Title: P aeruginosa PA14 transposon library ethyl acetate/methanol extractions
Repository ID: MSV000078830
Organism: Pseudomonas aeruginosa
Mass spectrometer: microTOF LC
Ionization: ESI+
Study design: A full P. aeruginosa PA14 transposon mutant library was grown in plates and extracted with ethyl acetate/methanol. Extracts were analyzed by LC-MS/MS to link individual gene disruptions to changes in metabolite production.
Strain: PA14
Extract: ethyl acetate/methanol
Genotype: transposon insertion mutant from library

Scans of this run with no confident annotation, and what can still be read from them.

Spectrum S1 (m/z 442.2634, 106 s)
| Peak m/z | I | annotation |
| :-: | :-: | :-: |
| 371.182 | 0.06 |  |
| 244.127 | 0.17 |  |
| 230.113 | 1.00 | C9H16N3O4+ |
| 224.109 | 0.06 | C15H14NO+ |
| 215.138 | 0.16 | C10H19N2O3+ |
| 213.096 | 0.28 |  |
| 175.113 | 0.06 | C12H15O+ |
| 173.131 | 0.08 | C13H17+ |
| 86.099 | 0.07 |  |
| 70.064 | 0.07 | C4H8N+ |
Annotation: Ion formula probably C20H36N5O6+. A better scan would help confirm this.

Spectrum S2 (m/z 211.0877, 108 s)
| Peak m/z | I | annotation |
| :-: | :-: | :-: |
| 211.086 | 0.85 | C13H11N2O+ precursor |
| 197.066 | 0.06 |  |
| 196.064 | 0.37 |  |
| 193.081 | 0.04 |  |
| 183.093 | 0.24 | C12H11N2+ loss of CO |
| 182.083 | 0.09 |  |
| 169.070 | 0.13 |  |
| 168.068 | 1.00 |  |
| 156.075 | 0.07 |  |
| 110.070 | 0.06 |  |
Annotation: [M+H]+ of C13H10N2O, probably Pyocyanin, C[n+]1c2ccccc2nc2c([O-])cccc21. Class: Diazanaphthalenes.
Ranked candidates for C13H10N2O [M+H]+: Pyocyanin, C[n+]1c2ccccc2nc2c([O-])cccc21: 0.88 | other: 0.12

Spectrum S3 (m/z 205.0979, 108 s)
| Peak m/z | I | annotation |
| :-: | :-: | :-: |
| 170.063 | 0.30 |  |
| 147.066 | 0.22 |  |
| 146.061 | 0.82 | C9H8NO+ loss of C2H5NO |
| 144.081 | 0.69 | C10H10N+ loss of CH3NO2 |
| 143.073 | 0.90 |  |
| 132.081 | 0.22 | C9H10N+ from *Cc1c[nH]c2ccccc12 |
| 130.066 | 0.18 | C9H8N+ indolylmethyl (quinolinium) |
| 119.072 | 0.20 |  |
| 118.066 | 1.00 | C8H8N+ from *c1c[nH]c2ccccc12 |
| 117.056 | 0.57 |  |
Annotation: [M+H]+ of C11H12N2O2, probably Tryptophan, NC(Cc1c[nH]c2ccccc12)C(=O)O.
Ranked candidates for C11H12N2O2 [M+H]+: Tryptophan, NC(Cc1c[nH]c2ccccc12)C(=O)O: 0.70 | other: 0.30

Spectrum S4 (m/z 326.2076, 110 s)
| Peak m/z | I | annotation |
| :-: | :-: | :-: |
| 229.147 | 0.09 |  |
| 214.130 | 0.08 |  |
| 213.123 | 1.00 | C10H17N2O3+ loss of C6H11NO |
| 193.097 | 0.07 | C10H13N2O2+ loss of C6H15NO2 |
| 190.036 | 0.08 |  |
| 172.029 | 0.08 |  |
| 116.074 | 0.18 |  |
| 100.067 | 0.08 |  |
| 89.944 | 0.07 |  |
| 70.065 | 0.21 | C4H8N+ |
Annotation: Likely formula C16H27N3O4 ([M+H]+, ion C16H28N3O4+).
Ranked candidates for C16H27N3O4 [M+H]+: Ile-Pro-Pro, CCC(C)C(N)C(=O)N1CCCC1C(=O)N1CCCC1C(=O)O: 0.35 | Leu-Pro-Pro, CC(C)CC(N)C(=O)N1CCCC1C(=O)N1CCCC1C(=O)O: 0.34 | other: 0.31

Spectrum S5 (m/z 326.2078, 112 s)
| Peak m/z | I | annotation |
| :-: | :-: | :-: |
| 229.156 | 0.13 | C11H21N2O3+ loss of C5H7NO |
| 229.040 | 0.13 |  |
| 214.123 | 0.23 | C14H16NO+ loss of C2H12N2O3 |
| 213.127 | 1.00 | C15H17O+ loss of CH11N3O3 |
| 190.029 | 0.17 |  |
| 183.149 | 0.18 | C10H19N2O+ loss of C6H9NO3 |
| 130.050 | 0.13 | C5H8NO3+ loss of C11H20N2O |
| 116.069 | 0.26 |  |
| 96.053 | 0.11 |  |
| 87.102 | 0.12 |  |
Annotation: Ion formula probably C16H28N3O4+.
Ranked candidates for C16H27N3O4 [M+H]+: Ile-Pro-Pro, CCC(C)C(N)C(=O)N1CCCC1C(=O)N1CCCC1C(=O)O: 0.39 | Leu-Pro-Pro, CC(C)CC(N)C(=O)N1CCCC1C(=O)N1CCCC1C(=O)O: 0.12 | other: 0.49

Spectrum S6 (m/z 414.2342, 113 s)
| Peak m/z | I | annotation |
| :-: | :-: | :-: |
| 301.149 | 0.09 | C12H21N4O5+ loss of C6H11NO |
| 245.129 | 0.15 |  |
| 244.131 | 1.00 |  |
| 214.132 | 0.08 |  |
| 213.120 | 0.26 | C5H17N4O5+ |
| 169.134 | 0.09 | C9H17N2O+ |
| 147.075 | 0.42 | C5H11N2O3+ |
| 130.048 | 0.14 |  |
| 116.072 | 0.15 | C5H10NO2+ |
| 87.102 | 0.08 |  |
Annotation: Ion formula probably C18H32N5O6+. A better scan would help confirm this.

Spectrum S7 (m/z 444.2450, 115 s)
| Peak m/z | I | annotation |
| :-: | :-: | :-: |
| 245.121 | 0.14 |  |
| 244.131 | 1.00 |  |
| 230.114 | 0.61 | C9H16N3O4+ |
| 227.101 | 0.31 | C10H15N2O4+ |
| 213.096 | 0.22 |  |
| 197.132 | 0.10 | C15H17+ |
| 173.129 | 0.36 | C8H17N2O2+ |
| 169.132 | 0.12 |  |
| 147.077 | 0.19 | C5H11N2O3+ |
| 70.064 | 0.20 | C4H8N+ |
Annotation: Likely formula C19H33N5O7 ([M+H]+, ion C19H34N5O7+). A better scan would help confirm this.
Ranked candidates for C19H33N5O7 [M+H]+: CC(C)C(NC(=O)C1CCCN1C(=O)C(NC(=O)C(N)CCC(N)=O)C(C)O)C(=O)O (in silico): 0.10 | other: 0.90

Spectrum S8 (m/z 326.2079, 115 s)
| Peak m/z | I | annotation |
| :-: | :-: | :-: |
| 215.145 | 0.11 | C15H19O+ loss of CH9N3O3 |
| 214.129 | 0.08 |  |
| 213.122 | 1.00 | C10H17N2O3+ loss of C6H11NO |
| 208.089 | 0.08 |  |
| 191.030 | 0.10 |  |
| 190.037 | 0.14 |  |
| 183.153 | 0.12 |  |
| 140.102 | 0.08 |  |
| 98.056 | 0.08 |  |
| 86.099 | 0.12 |  |
Annotation: Likely formula C16H27N3O4 ([M+H]+, ion C16H28N3O4+).
Ranked candidates for C16H27N3O4 [M+H]+: Ile-Pro-Pro, CCC(C)C(N)C(=O)N1CCCC1C(=O)N1CCCC1C(=O)O: 0.39 | Leu-Pro-Pro, CC(C)CC(N)C(=O)N1CCCC1C(=O)N1CCCC1C(=O)O: 0.30 | other: 0.31

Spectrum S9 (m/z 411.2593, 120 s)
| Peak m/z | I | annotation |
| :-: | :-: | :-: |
| 229.147 | 0.04 |  |
| 215.125 | 0.05 |  |
| 214.127 | 0.12 |  |
| 213.124 | 1.00 | C10H17N2O3+ loss of C10H18N2O2 |
| 183.080 | 0.06 | C13H11O+ |
| 172.151 | 0.04 |  |
| 171.151 | 0.07 | C9H19N2O+ |
| 116.070 | 0.12 | C5H10NO2+ |
| 72.083 | 0.07 |  |
| 70.068 | 0.03 |  |
Annotation: Likely CC(C)C(N)C(=O)NC(C(=O)N1CCCC1C(=O)N1CCCC1C(=O)O)C(C)C or a close isomer (C20H34N4O5, [M+H]+). Class: Polypeptides.
Ranked candidates for C20H34N4O5 [M+H]+: CC(C)C(N)C(=O)NC(C(=O)N1CCCC1C(=O)N1CCCC1C(=O)O)C(C)C: 0.73 | other: 0.27

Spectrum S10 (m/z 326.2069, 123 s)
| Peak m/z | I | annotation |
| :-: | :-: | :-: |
| 215.141 | 0.06 |  |
| 214.123 | 0.15 | C14H16NO+ loss of C2H12N2O3 |
| 213.123 | 1.00 | C10H17N2O3+ loss of C6H11NO |
| 190.030 | 0.15 |  |
| 183.149 | 0.09 | C10H19N2O+ loss of C6H9NO3 |
| 137.004 | 0.06 |  |
| 116.071 | 0.26 | C5H10NO2+ |
| 110.074 | 0.06 |  |
| 86.097 | 0.11 | C5H12N+ |
| 70.065 | 0.19 | C4H8N+ |
Annotation: [M+H]+ of C16H27N3O4; a weak lead is Ile-Pro-Pro, CCC(C)C(N)C(=O)N1CCCC1C(=O)N1CCCC1C(=O)O or something close to it.
Ranked candidates for C16H27N3O4 [M+H]+: Ile-Pro-Pro, CCC(C)C(N)C(=O)N1CCCC1C(=O)N1CCCC1C(=O)O: 0.33 | Leu-Pro-Pro, CC(C)CC(N)C(=O)N1CCCC1C(=O)N1CCCC1C(=O)O: 0.30 | other: 0.37

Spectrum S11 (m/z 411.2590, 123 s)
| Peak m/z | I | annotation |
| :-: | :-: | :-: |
| 364.118 | 0.09 |  |
| 347.182 | 0.10 |  |
| 215.136 | 0.08 |  |
| 214.125 | 0.21 |  |
| 213.125 | 1.00 |  |
| 171.146 | 0.22 |  |
| 145.057 | 0.08 |  |
| 129.101 | 0.08 | C6H13N2O+ |
| 116.069 | 0.13 |  |
| 111.086 | 0.10 |  |
Annotation: [M+H]+ of C20H34N4O5; a weak lead is CC(C)C(N)C(=O)NC(C(=O)N1CCCC1C(=O)N1CCCC1C(=O)O)C(C)C or something close to it. A better scan would help confirm this.
Ranked candidates for C20H34N4O5 [M+H]+: CC(C)C(N)C(=O)NC(C(=O)N1CCCC1C(=O)N1CCCC1C(=O)O)C(C)C: 0.60 | CC(C)C(N)C(=O)N1CCCC1C(=O)OC(=O)C1CCCN1C(=O)C(N)C(C)C: 0.06 | other: 0.34

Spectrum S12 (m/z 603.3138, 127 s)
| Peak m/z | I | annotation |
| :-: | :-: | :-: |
| 603.316 | 0.08 | C29H43N6O8+ precursor |
| 407.192 | 0.08 |  |
| 360.198 | 0.07 |  |
| 245.134 | 0.14 |  |
| 244.131 | 1.00 |  |
| 233.130 | 0.07 |  |
| 227.105 | 0.05 |  |
| 197.128 | 0.14 | C10H17N2O2+ |
| 169.133 | 0.08 | C9H17N2O+ |
| 147.077 | 0.14 | C5H11N2O3+ |
Annotation: Likely CC(C)C(N)C(=O)N1CCCC1C(=O)NC(Cc1ccc(O)cc1)C(=O)N1CCCC1C(=O)NC(CCC(N)=O)C(=O)O or a close isomer (C29H42N6O8, [M+H]+). Class: Polypeptides.
Ranked candidates for C29H42N6O8 [M+H]+: CC(C)C(N)C(=O)N1CCCC1C(=O)NC(Cc1ccc(O)cc1)C(=O)N1CCCC1C(=O)NC(CCC(N)=O)C(=O)O: 0.77 | other: 0.23

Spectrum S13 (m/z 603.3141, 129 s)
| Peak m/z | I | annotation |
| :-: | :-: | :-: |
| 407.187 | 0.10 |  |
| 360.191 | 0.07 |  |
| 261.121 | 0.06 |  |
| 245.132 | 0.10 |  |
| 244.131 | 1.00 |  |
| 233.127 | 0.08 |  |
| 227.106 | 0.07 |  |
| 197.129 | 0.22 | C10H17N2O2+ |
| 169.135 | 0.12 | C9H17N2O+ |
| 147.077 | 0.10 | C5H11N2O3+ |
Annotation: Likely CC(C)C(N)C(=O)N1CCCC1C(=O)NC(Cc1ccc(O)cc1)C(=O)N1CCCC1C(=O)NC(CCC(N)=O)C(=O)O or a close isomer (C29H42N6O8, [M+H]+). Class: Polypeptides.
Ranked candidates for C29H42N6O8 [M+H]+: CC(C)C(N)C(=O)N1CCCC1C(=O)NC(Cc1ccc(O)cc1)C(=O)N1CCCC1C(=O)NC(CCC(N)=O)C(=O)O: 0.78 | other: 0.22

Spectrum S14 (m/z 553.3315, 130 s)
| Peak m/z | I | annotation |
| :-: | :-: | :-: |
| 440.245 | 0.05 |  |
| 343.201 | 0.05 |  |
| 245.134 | 0.09 |  |
| 244.130 | 1.00 | C10H18N3O4+ |
| 230.111 | 0.06 |  |
| 227.109 | 0.07 |  |
| 212.113 | 0.06 |  |
| 211.143 | 0.23 | C11H19N2O2+ |
| 183.150 | 0.14 | C10H19N2O+ |
| 147.074 | 0.14 |  |
Annotation: [M+H]+ of C26H44N6O7; a weak lead is CC(C)CC(N)C(=O)N1CCCC1C(=O)NC(C(=O)N1CCCC1C(=O)NC(CCC(N)=O)C(=O)O)C(C)C or something close to it.
Ranked candidates for C26H44N6O7 [M+H]+: CC(C)CC(N)C(=O)N1CCCC1C(=O)NC(C(=O)N1CCCC1C(=O)NC(CCC(N)=O)C(=O)O)C(C)C: 0.50 | CCC(C)C(N)C(=O)N1CCCC1C(=O)NC(C(=O)N1CCCC1C(=O)NC(CCC(N)=O)C(=O)O)C(C)C (in silico): 0.07 | other: 0.43

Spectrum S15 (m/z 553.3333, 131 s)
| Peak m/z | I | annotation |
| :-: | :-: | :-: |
| 327.174 | 0.03 |  |
| 245.141 | 0.04 |  |
| 244.130 | 1.00 | C10H18N3O4+ |
| 229.155 | 0.08 | C11H21N2O3+ |
| 227.106 | 0.07 |  |
| 211.142 | 0.24 |  |
| 201.124 | 0.05 | C9H17N2O3+ |
| 197.129 | 0.04 | C10H17N2O2+ |
| 183.149 | 0.07 | C10H19N2O+ |
| 147.078 | 0.11 |  |
Annotation: [M+H]+ of C26H44N6O7; a weak lead is CC(C)CC(N)C(=O)N1CCCC1C(=O)NC(C(=O)N1CCCC1C(=O)NC(CCC(N)=O)C(=O)O)C(C)C or something close to it.
Ranked candidates for C26H44N6O7 [M+H]+: CC(C)CC(N)C(=O)N1CCCC1C(=O)NC(C(=O)N1CCCC1C(=O)NC(CCC(N)=O)C(=O)O)C(C)C: 0.50 | CCC(C)C(N)C(=O)N1CCCC1C(=O)NC(C(=O)N1CCCC1C(=O)NC(CCC(N)=O)C(=O)O)C(C)C (in silico): 0.07 | other: 0.43

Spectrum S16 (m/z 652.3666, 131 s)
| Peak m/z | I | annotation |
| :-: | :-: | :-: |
| 634.355 | 0.10 | C30H48N7O8+ loss of H2O |
| 339.196 | 0.15 |  |
| 322.173 | 0.13 |  |
| 321.194 | 0.16 |  |
| 316.173 | 0.08 |  |
| 315.172 | 0.20 |  |
| 314.172 | 1.00 |  |
| 226.119 | 0.09 | C10H16N3O3+ |
| 217.117 | 0.43 | C9H17N2O4+ |
| 208.106 | 0.18 |  |
Annotation: Likely formula C30H49N7O9 ([M+H]+, ion C30H50N7O9+).
Ranked candidates for C30H49N7O9 [M+H]+: CC(C)CC(NC(=O)C1CCCN1C(=O)C(N)CCC(N)=O)C(=O)N1CCCC1C(=O)N1CCCC1C(=O)NC(C(=O)O)C(C)O (in silico): 0.13 | other: 0.87

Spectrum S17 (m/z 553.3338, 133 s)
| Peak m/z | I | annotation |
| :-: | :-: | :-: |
| 343.199 | 0.04 |  |
| 310.212 | 0.05 |  |
| 245.133 | 0.11 |  |
| 244.130 | 1.00 | C10H18N3O4+ |
| 229.149 | 0.05 |  |
| 227.106 | 0.06 |  |
| 212.145 | 0.04 | C15H18N+ |
| 211.146 | 0.22 | C11H19N2O2+ |
| 183.150 | 0.13 | C10H19N2O+ |
| 147.078 | 0.15 | C5H11N2O3+ |
Annotation: [M+H]+ of C26H44N6O7; a weak lead is CC(C)CC(N)C(=O)N1CCCC1C(=O)NC(C(=O)N1CCCC1C(=O)NC(CCC(N)=O)C(=O)O)C(C)C or something close to it.
Ranked candidates for C26H44N6O7 [M+H]+: CC(C)CC(N)C(=O)N1CCCC1C(=O)NC(C(=O)N1CCCC1C(=O)NC(CCC(N)=O)C(=O)O)C(C)C: 0.54 | CCC(C)C(N)C(=O)N1CCCC1C(=O)NC(C(=O)N1CCCC1C(=O)NC(CCC(N)=O)C(=O)O)C(C)C (in silico): 0.07 | other: 0.39

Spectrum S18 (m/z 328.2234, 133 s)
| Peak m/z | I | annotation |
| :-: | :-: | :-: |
| 322.180 | 0.08 |  |
| 230.155 | 0.07 |  |
| 229.152 | 0.59 | C11H21N2O3+ loss of C5H9NO |
| 216.138 | 0.16 |  |
| 215.138 | 1.00 | C10H19N2O3+ loss of C6H11NO |
| 183.150 | 0.30 | C10H19N2O+ loss of C6H11NO3 |
| 181.102 | 0.07 | C14H13+ loss of C2H17N3O4 |
| 169.135 | 0.14 | C9H17N2O+ loss of C7H13NO3 |
| 71.070 | 0.11 |  |
| 70.067 | 0.21 | C4H8N+ |
Annotation: [M+H]+ of C16H29N3O4; a weak lead is CCC(C)C(NC(=O)C1CCCN1C(=O)C(N)C(C)C)C(=O)O or something close to it.
Ranked candidates for C16H29N3O4 [M+H]+: Ile-Pro-Val, CCC(C)C(N)C(=O)N1CCCC1C(=O)NC(C(=O)O)C(C)C: 0.29 | Leu-Pro-Val, CC(C)CC(N)C(=O)N1CCCC1C(=O)NC(C(=O)O)C(C)C: 0.10 | CCC(C)C(NC(=O)C1CCCN1C(=O)C(N)C(C)C)C(=O)O: 0.03 | other: 0.58

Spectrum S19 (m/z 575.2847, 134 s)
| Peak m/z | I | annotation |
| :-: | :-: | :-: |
| 530.298 | 0.15 |  |
| 428.214 | 1.00 |  |
| 331.164 | 0.33 |  |
| 245.126 | 0.36 |  |
| 234.114 | 0.13 | C13H16NO3+ |
| 226.120 | 0.29 | C10H16N3O3+ |
| 218.138 | 0.17 |  |
| 217.136 | 0.59 | C13H17N2O+ |
| 120.080 | 0.17 | C8H10N+ |
| 84.048 | 0.12 |  |
Annotation: [M+H]+ of C27H38N6O8; a weak lead is NC(=O)CCC(NC(=O)C1CCCN1C(=O)C1CCCN1C(=O)C(N)Cc1ccccc1)C(=O)NC(CO)C(=O)O or something close to it. Class: Polypeptides. A better scan would help confirm this.
Ranked candidates for C27H38N6O8 [M+H]+: NC(=O)CCC(NC(=O)C1CCCN1C(=O)C1CCCN1C(=O)C(N)Cc1ccccc1)C(=O)NC(CO)C(=O)O: 0.66 | other: 0.34

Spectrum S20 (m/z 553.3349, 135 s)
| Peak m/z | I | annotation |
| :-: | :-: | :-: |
| 310.213 | 0.03 |  |
| 245.132 | 0.09 |  |
| 244.130 | 1.00 | C10H18N3O4+ |
| 227.104 | 0.04 |  |
| 212.146 | 0.03 |  |
| 211.145 | 0.24 | C11H19N2O2+ |
| 183.149 | 0.12 | C10H19N2O+ |
| 169.134 | 0.02 |  |
| 147.077 | 0.13 | C5H11N2O3+ |
| 70.065 | 0.03 |  |
Annotation: [M+H]+ of C26H44N6O7; a weak lead is CC(C)CC(N)C(=O)N1CCCC1C(=O)NC(C(=O)N1CCCC1C(=O)NC(CCC(N)=O)C(=O)O)C(C)C or something close to it.
Ranked candidates for C26H44N6O7 [M+H]+: CC(C)CC(N)C(=O)N1CCCC1C(=O)NC(C(=O)N1CCCC1C(=O)NC(CCC(N)=O)C(=O)O)C(C)C: 0.54 | CCC(C)C(N)C(=O)N1CCCC1C(=O)NC(C(=O)N1CCCC1C(=O)NC(CCC(N)=O)C(=O)O)C(C)C (in silico): 0.07 | other: 0.39

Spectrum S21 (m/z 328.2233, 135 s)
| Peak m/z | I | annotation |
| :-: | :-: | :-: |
| 322.174 | 0.08 |  |
| 314.170 | 0.08 |  |
| 291.893 | 0.06 |  |
| 229.152 | 0.72 | C11H21N2O3+ loss of C5H9NO |
| 216.145 | 0.17 |  |
| 215.138 | 1.00 | C10H19N2O3+ loss of C6H11NO |
| 180.116 | 0.07 |  |
| 172.044 | 0.07 |  |
| 169.134 | 0.06 | C9H17N2O+ loss of C7H13NO3 |
| 86.096 | 0.12 | C5H12N+ |
Annotation: Ion formula probably C16H30N3O4+.
Ranked candidates for C16H29N3O4 [M+H]+: CCC(C)C(NC(=O)C1CCCN1C(=O)C(N)C(C)C)C(=O)O: 0.08 | Diprotin B, CC(C)CC(NC(=O)C1CCCN1C(=O)C(N)C(C)C)C(=O)O: 0.06 | Ile-Pro-Val, CCC(C)C(N)C(=O)N1CCCC1C(=O)NC(C(=O)O)C(C)C: 0.06 | other: 0.80

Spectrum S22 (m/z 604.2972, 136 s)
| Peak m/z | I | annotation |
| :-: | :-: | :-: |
| 489.233 | 0.46 | C24H33N4O7+ loss of C5H9NO2 |
| 441.233 | 0.27 |  |
| 360.193 | 0.63 |  |
| 326.170 | 0.87 |  |
| 261.126 | 1.00 |  |
| 233.127 | 0.84 |  |
| 227.106 | 0.48 | C15H15O2+ |
| 197.130 | 0.50 | C10H17N2O2+ |
| 169.132 | 0.60 |  |
| 136.075 | 0.33 | C8H10NO+ |
Annotation: [M+H]+ of C29H41N5O9; a weak lead is beta-casochemotide-1, CC(C)C(NC(=O)C1CCCN1C(=O)C(N)Cc1ccc(O)cc1)C(=O)NC(CCC(=O)O)C(=O)N1CCCC1C(=O)O or something close to it. A better scan would help confirm this.
Ranked candidates for C29H41N5O9 [M+H]+: beta-casochemotide-1, CC(C)C(NC(=O)C1CCCN1C(=O)C(N)Cc1ccc(O)cc1)C(=O)NC(CCC(=O)O)C(=O)N1CCCC1C(=O)O: 0.37 | other: 0.63

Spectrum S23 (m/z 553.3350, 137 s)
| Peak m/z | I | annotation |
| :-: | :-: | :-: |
| 343.199 | 0.03 |  |
| 310.215 | 0.04 |  |
| 245.131 | 0.09 |  |
| 244.131 | 1.00 |  |
| 227.102 | 0.05 |  |
| 212.144 | 0.03 |  |
| 211.144 | 0.22 | C11H19N2O2+ |
| 183.150 | 0.15 | C10H19N2O+ |
| 169.135 | 0.04 | C9H17N2O+ |
| 147.078 | 0.12 | C5H11N2O3+ |
Annotation: [M+H]+ of C26H44N6O7; a weak lead is CC(C)CC(N)C(=O)N1CCCC1C(=O)NC(C(=O)N1CCCC1C(=O)NC(CCC(N)=O)C(=O)O)C(C)C or something close to it.
Ranked candidates for C26H44N6O7 [M+H]+: CC(C)CC(N)C(=O)N1CCCC1C(=O)NC(C(=O)N1CCCC1C(=O)NC(CCC(N)=O)C(=O)O)C(C)C: 0.54 | CCC(C)C(N)C(=O)N1CCCC1C(=O)NC(C(=O)N1CCCC1C(=O)NC(CCC(N)=O)C(=O)O)C(C)C (in silico): 0.07 | other: 0.39

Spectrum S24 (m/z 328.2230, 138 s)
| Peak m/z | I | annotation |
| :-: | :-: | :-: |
| 229.160 | 0.26 |  |
| 215.139 | 1.00 | C10H19N2O3+ loss of C6H11NO |
| 204.118 | 0.06 |  |
| 190.034 | 0.08 |  |
| 183.152 | 0.18 |  |
| 172.046 | 0.11 |  |
| 169.130 | 0.06 |  |
| 87.025 | 0.06 |  |
| 86.100 | 0.11 |  |
| 70.064 | 0.17 | C4H8N+ |
Annotation: Likely formula C16H29N3O4 ([M+H]+, ion C16H30N3O4+).
Ranked candidates for C16H29N3O4 [M+H]+: Ile-Pro-Val, CCC(C)C(N)C(=O)N1CCCC1C(=O)NC(C(=O)O)C(C)C: 0.30 | CCC(C)C(NC(=O)C1CCCN1C(=O)C(N)C(C)C)C(=O)O: 0.07 | Leu-Pro-Val, CC(C)CC(N)C(=O)N1CCCC1C(=O)NC(C(=O)O)C(C)C: 0.06 | other: 0.57

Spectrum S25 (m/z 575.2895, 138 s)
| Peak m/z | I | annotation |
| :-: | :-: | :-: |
| 429.211 | 0.16 |  |
| 428.211 | 1.00 |  |
| 331.162 | 0.48 |  |
| 323.171 | 0.16 |  |
| 245.128 | 0.47 | C14H17N2O2+ |
| 234.105 | 0.23 | C15H12N3+ |
| 226.120 | 0.43 | C10H16N3O3+ |
| 217.133 | 0.90 | C13H17N2O+ |
| 198.128 | 0.15 | C14H16N+ |
| 120.080 | 0.28 | C8H10N+ |
Annotation: Ion formula probably C27H39N6O8+. A better scan would help confirm this.
Ranked candidates for C27H38N6O8 [M+H]+: NC(=O)CCC(NC(=O)C1CCCN1C(=O)C1CCCN1C(=O)C(N)Cc1ccccc1)C(=O)NC(CO)C(=O)O: 0.41 | other: 0.59

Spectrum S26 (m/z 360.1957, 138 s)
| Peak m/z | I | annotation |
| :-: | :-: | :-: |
| 263.143 | 0.09 | C11H23N2O3S+ loss of C5H7NO |
| 247.108 | 0.15 |  |
| 230.159 | 0.26 |  |
| 229.154 | 1.00 | C11H21N2O3+ loss of C5H9NOS |
| 217.128 | 0.11 | C11H21O2S+ loss of C5H9N3O2 |
| 183.150 | 0.12 | C10H19N2O+ loss of C6H11NO3S |
| 176.076 | 0.09 |  |
| 120.089 | 0.09 |  |
| 104.053 | 0.12 | C4H10NS+ |
| 70.065 | 0.16 | C4H8N+ |
Annotation: Likely formula C16H29N3O4S ([M+H]+, ion C16H30N3O4S+).
Ranked candidates for C16H29N3O4S [M+H]+: Met-Pro-Ile, CCC(C)C(NC(=O)C1CCCN1C(=O)C(N)CCSC)C(=O)O: 0.32 | CSCCC(N)C(=O)N1CCC(C(=O)NC(C(=O)O)C(C)C)CC1: 0.12 | Met-Pro-Leu, CSCCC(N)C(=O)N1CCCC1C(=O)NC(CC(C)C)C(=O)O: 0.10 | Ile-Pro-Met, CCC(C)C(N)C(=O)N1CCCC1C(=O)NC(CCSC)C(=O)O: 0.04 | other: 0.42

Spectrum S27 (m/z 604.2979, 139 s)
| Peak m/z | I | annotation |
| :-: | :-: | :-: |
| 489.235 | 0.48 | C24H33N4O7+ loss of C5H9NO2 |
| 441.235 | 0.35 |  |
| 360.192 | 0.33 |  |
| 326.171 | 0.75 |  |
| 261.124 | 1.00 | C14H17N2O3+ |
| 233.127 | 0.59 |  |
| 227.104 | 0.63 | C10H15N2O4+ |
| 197.129 | 0.53 | C10H17N2O2+ |
| 169.133 | 0.69 | C9H17N2O+ |
| 136.076 | 0.43 | C8H10NO+ |
Annotation: Likely beta-casochemotide-1, CC(C)C(NC(=O)C1CCCN1C(=O)C(N)Cc1ccc(O)cc1)C(=O)NC(CCC(=O)O)C(=O)N1CCCC1C(=O)O or a close isomer (C29H41N5O9, [M+H]+). Class: Polypeptides.
Ranked candidates for C29H41N5O9 [M+H]+: beta-casochemotide-1, CC(C)C(NC(=O)C1CCCN1C(=O)C(N)Cc1ccc(O)cc1)C(=O)NC(CCC(=O)O)C(=O)N1CCCC1C(=O)O: 0.74 | other: 0.26

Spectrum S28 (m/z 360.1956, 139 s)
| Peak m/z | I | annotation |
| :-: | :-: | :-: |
| 263.131 | 0.05 | C12H23O4S+ loss of C4H7N3 |
| 230.157 | 0.18 |  |
| 229.155 | 1.00 | C11H21N2O3+ loss of C5H9NOS |
| 201.118 | 0.05 |  |
| 183.150 | 0.13 | C10H19N2O+ loss of C6H11NO3S |
| 181.096 | 0.09 | C9H13N2O2+ loss of C7H17NO2S |
| 176.068 | 0.07 | C5H10N3O4+ loss of C11H20S |
| 104.053 | 0.12 | C4H10NS+ |
| 98.063 | 0.07 |  |
| 70.064 | 0.19 | C4H8N+ |
Annotation: Likely formula C16H29N3O4S ([M+H]+, ion C16H30N3O4S+).
Ranked candidates for C16H29N3O4S [M+H]+: Met-Pro-Ile, CCC(C)C(NC(=O)C1CCCN1C(=O)C(N)CCSC)C(=O)O: 0.39 | Met-Pro-Leu, CSCCC(N)C(=O)N1CCCC1C(=O)NC(CC(C)C)C(=O)O: 0.09 | CSCCC(N)C(=O)N1CCC(C(=O)NC(C(=O)O)C(C)C)CC1: 0.06 | other: 0.46

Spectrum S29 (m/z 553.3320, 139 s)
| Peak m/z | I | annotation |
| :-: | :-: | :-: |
| 440.242 | 0.05 |  |
| 310.212 | 0.09 |  |
| 245.129 | 0.16 | C14H17N2O2+ |
| 244.130 | 1.00 | C10H18N3O4+ |
| 230.107 | 0.13 |  |
| 229.154 | 0.24 | C11H21N2O3+ |
| 213.130 | 0.04 |  |
| 211.145 | 0.30 | C11H19N2O2+ |
| 183.150 | 0.24 | C10H19N2O+ |
| 147.075 | 0.06 |  |
Annotation: Likely formula C26H44N6O7 ([M+H]+, ion C26H45N6O7+). A better scan would help confirm this.

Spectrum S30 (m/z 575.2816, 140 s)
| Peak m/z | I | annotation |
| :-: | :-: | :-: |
| 575.289 | 0.16 | C27H39N6O8+ precursor |
| 429.214 | 0.20 |  |
| 428.213 | 1.00 |  |
| 331.161 | 0.42 |  |
| 323.173 | 0.17 |  |
| 245.128 | 0.53 | C14H17N2O2+ |
| 226.119 | 0.33 | C10H16N3O3+ |
| 217.133 | 0.84 | C13H17N2O+ |
| 216.099 | 0.28 |  |
| 120.083 | 0.18 |  |
Annotation: Likely NC(=O)CCC(NC(=O)C1CCCN1C(=O)C1CCCN1C(=O)C(N)Cc1ccccc1)C(=O)NC(CO)C(=O)O or a close isomer (C27H38N6O8, [M+H]+). Class: Polypeptides.
Ranked candidates for C27H38N6O8 [M+H]+: NC(=O)CCC(NC(=O)C1CCCN1C(=O)C1CCCN1C(=O)C(N)Cc1ccccc1)C(=O)NC(CO)C(=O)O: 0.73 | other: 0.27
